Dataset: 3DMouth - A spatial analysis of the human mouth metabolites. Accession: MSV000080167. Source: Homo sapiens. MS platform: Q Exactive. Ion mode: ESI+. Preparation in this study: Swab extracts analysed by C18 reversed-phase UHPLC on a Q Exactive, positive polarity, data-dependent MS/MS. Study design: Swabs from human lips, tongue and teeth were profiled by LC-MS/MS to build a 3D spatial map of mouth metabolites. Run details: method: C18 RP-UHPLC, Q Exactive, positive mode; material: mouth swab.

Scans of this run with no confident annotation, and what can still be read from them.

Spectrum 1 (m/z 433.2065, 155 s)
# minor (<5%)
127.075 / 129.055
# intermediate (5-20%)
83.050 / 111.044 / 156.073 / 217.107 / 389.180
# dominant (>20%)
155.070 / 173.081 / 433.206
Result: Tentatively 1,4,7,14,17,20-hexaoxacyclohexacosane-8,13,21,26-tetrone, O=C1CCCCC(=O)OCCOCCOC(=O)CCCCC(=O)OCCOCCO1 (C20H32O10, [M+H]+). Confidence 0.67.
Annotated peaks: 433.206 = precursor; 389.180 = C18H29O9+ loss of C2H4O; 129.055 = C6H9O3+; 127.075 = C7H11O2+; 111.044 = C6H7O2+; 83.050 = C5H7O+
Possible structures for C20H32O10 [M+H]+ (probability): 1,4,7,14,17,20-hexaoxacyclohexacosane-8,13,21,26-tetrone, O=C1CCCCC(=O)OCCOCCOC(=O)CCCCC(=O)OCCOCCO1 (67%); not listed (33%)

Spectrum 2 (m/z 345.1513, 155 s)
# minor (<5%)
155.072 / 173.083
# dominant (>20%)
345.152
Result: Ion formula probably C14H26NaO8+. A better scan would help confirm this.

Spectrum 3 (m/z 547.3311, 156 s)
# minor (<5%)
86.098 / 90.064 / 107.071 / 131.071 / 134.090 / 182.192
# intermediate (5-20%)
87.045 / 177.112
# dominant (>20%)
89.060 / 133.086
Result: Likely dodecaethylene glycol, OCCOCCOCCOCCOCCOCCOCCOCCOCCOCCOCCOCCO (C24H50O13, [M+H]+). Confidence 0.84.
Annotated peaks: 177.112 = C8H17O4+; 89.060 = C4H9O2+; 87.045 = C4H7O2+
Possible structures for C24H50O13 [M+H]+ (probability): dodecaethylene glycol, OCCOCCOCCOCCOCCOCCOCCOCCOCCOCCOCCOCCO (84%); not listed (16%)
